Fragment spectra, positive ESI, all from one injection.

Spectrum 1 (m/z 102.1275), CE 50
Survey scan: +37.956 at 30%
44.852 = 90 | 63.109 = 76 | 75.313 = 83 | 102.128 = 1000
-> The ion is C6H16N+. This scan alone may not settle the call. Retention 5.8 min.

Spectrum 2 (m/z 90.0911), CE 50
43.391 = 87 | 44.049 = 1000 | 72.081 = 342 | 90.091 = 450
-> Ion C4H12NO+, likely [M+H]+ of C4H11NO; structure open. Likely class: Organonitrogen compounds. Confidence 0.99. The spectrum may be mixed. Retention 5.8 min.
Possible structures for C4H11NO [M+H]+ (probability): Dimethylethanolamine, CN(C)CCO, p=0.38; 2-(ethylamino)ethanol, CCNCCO, p=0.12; 3-(methylamino)propan-1-ol, CNCCCO, p=0.04; other, p=0.46

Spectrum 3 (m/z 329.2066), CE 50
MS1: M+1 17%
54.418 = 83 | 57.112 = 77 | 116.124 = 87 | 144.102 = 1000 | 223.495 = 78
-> The ion is C16H29N2O5+. This scan alone may not settle the call. Confidence 0.91. Retention 5.8 min.

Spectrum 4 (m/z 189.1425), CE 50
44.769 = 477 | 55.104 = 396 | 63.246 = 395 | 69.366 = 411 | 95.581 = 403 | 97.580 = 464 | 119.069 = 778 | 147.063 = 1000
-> Reads as siloxane background ion. Confidence 0.95. Retention 5.8 min.

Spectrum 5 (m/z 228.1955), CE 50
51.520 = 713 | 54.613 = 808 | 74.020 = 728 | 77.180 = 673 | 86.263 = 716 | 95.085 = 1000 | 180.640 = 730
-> The ion is C13H26NO2+. This scan alone may not settle the call. Some main peaks are unassigned, so the spectrum may be mixed. Retention 5.8 min.

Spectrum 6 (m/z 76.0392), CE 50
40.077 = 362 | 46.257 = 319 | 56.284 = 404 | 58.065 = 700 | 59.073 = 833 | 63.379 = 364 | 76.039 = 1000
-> The ion is C2H6NO2+. Some main peaks are unassigned, so the spectrum may be mixed. Retention 5.8 min.

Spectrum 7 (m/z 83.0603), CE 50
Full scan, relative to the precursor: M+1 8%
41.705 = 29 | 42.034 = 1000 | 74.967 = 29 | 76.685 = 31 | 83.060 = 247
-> The ion is C4H7N2+. This scan alone may not settle the call. Confidence 0.98. Retention 5.8 min.

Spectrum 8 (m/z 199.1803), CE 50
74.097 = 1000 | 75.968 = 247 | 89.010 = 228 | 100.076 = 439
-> Ion C11H23N2O+, likely [M+H]+ of C11H22N2O; structure open. Confidence 0.88. Retention 5.8 min.
Possible structures for C11H22N2O [M+H]+ (probability): 3-cyclohexyl-1,1-diethylurea, CCN(CC)C(=O)NC1CCCCC1, p=0.37; other, p=0.63

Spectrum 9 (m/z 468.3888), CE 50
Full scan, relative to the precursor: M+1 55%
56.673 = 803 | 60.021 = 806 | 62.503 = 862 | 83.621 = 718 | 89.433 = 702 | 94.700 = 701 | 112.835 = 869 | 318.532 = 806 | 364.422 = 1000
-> Tentative composition C24H54NO7+. This scan alone may not settle the call. Some main peaks are unassigned, so the spectrum may be mixed. Retention 5.8 min.

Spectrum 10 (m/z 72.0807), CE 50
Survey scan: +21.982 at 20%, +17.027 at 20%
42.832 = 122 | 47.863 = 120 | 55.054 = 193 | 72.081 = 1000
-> The ion is C4H10N+. This scan alone may not settle the call. Retention 5.8 min.

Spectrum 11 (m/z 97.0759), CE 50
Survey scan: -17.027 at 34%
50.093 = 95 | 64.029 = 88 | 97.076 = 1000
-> The ion is C5H9N2+. This scan alone may not settle the call. Retention 5.8 min.

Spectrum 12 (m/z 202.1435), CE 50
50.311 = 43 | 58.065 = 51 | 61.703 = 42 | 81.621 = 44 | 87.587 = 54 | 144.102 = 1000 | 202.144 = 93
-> The ion is C10H20NO3+. Confidence 0.99. The spectrum may be mixed. Retention 5.8 min.

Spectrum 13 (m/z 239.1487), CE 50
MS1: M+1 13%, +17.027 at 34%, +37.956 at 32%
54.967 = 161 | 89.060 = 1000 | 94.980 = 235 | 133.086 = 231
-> [M+H]+ of C10H22O6; best candidate, uncertain: pentaethylene glycol, OCCOCCOCCOCCOCCO. Confidence 0.65. Retention 5.8 min.
Possible structures for C10H22O6 [M+H]+ (probability): pentaethylene glycol, OCCOCCOCCOCCOCCO, p=0.65; other, p=0.35

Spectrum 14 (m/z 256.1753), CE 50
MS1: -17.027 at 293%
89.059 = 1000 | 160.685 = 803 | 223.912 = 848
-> The ion is C10H26NO6+. Another ion of the same compound would help confirm this. Retention 5.8 min.

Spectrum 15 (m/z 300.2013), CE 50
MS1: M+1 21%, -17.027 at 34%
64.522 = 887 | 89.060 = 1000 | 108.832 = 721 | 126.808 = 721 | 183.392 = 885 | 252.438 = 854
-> Tentative composition C12H30NO7+. Another ion of the same compound would help confirm this. Some main peaks are unassigned, so the spectrum may be mixed. Retention 5.8 min.

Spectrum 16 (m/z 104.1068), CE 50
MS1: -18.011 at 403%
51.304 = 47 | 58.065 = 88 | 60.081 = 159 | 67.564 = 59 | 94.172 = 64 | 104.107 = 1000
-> Best structure, with high confidence: Choline, C[N+](C)(C)CCO (C5H14NO, [M]+). Confidence 0.93. Retention 5.8 min.
Possible structures for C5H14NO [M]+ (probability): Choline, C[N+](C)(C)CCO, p=0.93; other, p=0.07

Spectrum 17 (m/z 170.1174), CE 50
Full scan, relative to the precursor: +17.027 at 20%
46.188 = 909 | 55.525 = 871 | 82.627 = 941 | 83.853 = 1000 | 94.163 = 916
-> Tentative composition C9H16NO2+. This scan alone may not settle the call. Some main peaks are unassigned, so the spectrum may be mixed. Retention 5.8 min.

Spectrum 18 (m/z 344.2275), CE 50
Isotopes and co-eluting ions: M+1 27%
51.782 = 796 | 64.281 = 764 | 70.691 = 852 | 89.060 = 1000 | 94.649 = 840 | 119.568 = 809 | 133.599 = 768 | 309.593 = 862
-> Tentative composition C14H34NO8+. This scan alone may not settle the call. Some main peaks are unassigned, so the spectrum may be mixed. Retention 5.8 min.

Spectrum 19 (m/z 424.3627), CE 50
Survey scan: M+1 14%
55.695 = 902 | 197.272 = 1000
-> Tentative composition C22H50NO6+. This scan alone may not settle the call. Some main peaks are unassigned, so the spectrum may be mixed. Retention 5.8 min.

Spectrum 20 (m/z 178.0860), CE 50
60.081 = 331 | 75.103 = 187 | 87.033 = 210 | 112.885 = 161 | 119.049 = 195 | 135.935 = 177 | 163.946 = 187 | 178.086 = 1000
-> Tentative composition C10H12NO2+. The spectrum may be mixed. Retention 5.8 min.

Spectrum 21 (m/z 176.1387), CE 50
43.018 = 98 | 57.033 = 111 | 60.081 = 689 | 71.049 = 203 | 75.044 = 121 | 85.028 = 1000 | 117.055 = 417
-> Tentative composition C7H18N3O2+. Confidence 0.57. The spectrum may be mixed. Retention 5.8 min.
Possible structures for C7H18N3O2 [M]+ (probability): C[N+](C)(C)CC(O)CC(=O)NN (in silico), p=0.14; other, p=0.86

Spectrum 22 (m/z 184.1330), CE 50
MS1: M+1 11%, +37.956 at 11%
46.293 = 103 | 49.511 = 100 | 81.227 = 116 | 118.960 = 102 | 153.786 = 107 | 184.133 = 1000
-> Tentative composition C10H18NO2+. This scan alone may not settle the call. Retention 5.8 min.

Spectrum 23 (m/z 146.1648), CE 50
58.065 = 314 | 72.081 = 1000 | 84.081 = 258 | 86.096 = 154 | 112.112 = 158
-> [M+H]+ of C7H19N3; probably spermidine, NCCCCNCCCN or a near isomer. Confidence 0.80. The spectrum may be mixed. Retention 5.8 min.
Possible structures for C7H19N3 [M+H]+ (probability): spermidine, NCCCCNCCCN, p=0.43; other, p=0.57

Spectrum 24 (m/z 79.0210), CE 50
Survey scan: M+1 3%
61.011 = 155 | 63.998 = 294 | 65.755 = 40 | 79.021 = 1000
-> Best structure, with high confidence: Dimethyl sulfoxide, C[S+](C)[O-] (C2H6OS, [M+H]+). Confidence 0.90. Retention 5.8 min.
Possible structures for C2H6OS [M+H]+ (probability): Dimethyl sulfoxide, C[S+](C)[O-], p=0.90; other, p=0.10

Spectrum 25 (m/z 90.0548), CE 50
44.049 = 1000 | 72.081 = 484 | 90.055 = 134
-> [M+H]+ of C3H7NO2; best candidate, uncertain: Alanine, CC(N)C(=O)O. Likely class: Carboxylic acids and derivatives. Confidence 0.50. Retention 5.8 min.
Possible structures for C3H7NO2 [M+H]+ (probability): Alanine, CC(N)C(=O)O, p=0.50; Sarcosine, CNCC(=O)O, p=0.13; other, p=0.37

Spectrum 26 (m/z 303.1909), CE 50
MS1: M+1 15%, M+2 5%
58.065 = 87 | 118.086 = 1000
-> The ion is C14H27N2O5+. Confidence 0.99. Retention 5.8 min.

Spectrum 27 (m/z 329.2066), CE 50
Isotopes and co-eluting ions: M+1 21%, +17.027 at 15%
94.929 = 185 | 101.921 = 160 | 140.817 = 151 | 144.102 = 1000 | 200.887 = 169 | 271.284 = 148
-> Tentative composition C16H29N2O5+. This scan alone may not settle the call. Confidence 0.87. Retention 5.8 min.

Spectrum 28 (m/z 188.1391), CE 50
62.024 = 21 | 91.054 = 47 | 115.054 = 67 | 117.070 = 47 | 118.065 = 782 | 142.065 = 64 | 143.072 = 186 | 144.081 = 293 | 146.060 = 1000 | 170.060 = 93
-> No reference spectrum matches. No confident formula. The spectrum may be mixed. Retention 5.8 min.

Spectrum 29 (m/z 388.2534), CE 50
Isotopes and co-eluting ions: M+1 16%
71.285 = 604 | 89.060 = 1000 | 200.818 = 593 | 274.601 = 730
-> Tentative composition C16H38NO9+. This scan alone may not settle the call. Some main peaks are unassigned, so the spectrum may be mixed. Retention 5.8 min.

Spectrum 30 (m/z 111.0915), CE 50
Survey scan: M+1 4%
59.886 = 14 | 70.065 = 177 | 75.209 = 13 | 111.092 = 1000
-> The ion is C6H11N2+. This scan alone may not settle the call. Confidence 0.97. Retention 5.9 min.

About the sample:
Species: Homo sapiens (uninfected)
Instrument: Thermo Orbitrap Exploris 240
Health: uninfected
Time: 12 h
Dose: 41 µM
Material: red blood cells
Sample: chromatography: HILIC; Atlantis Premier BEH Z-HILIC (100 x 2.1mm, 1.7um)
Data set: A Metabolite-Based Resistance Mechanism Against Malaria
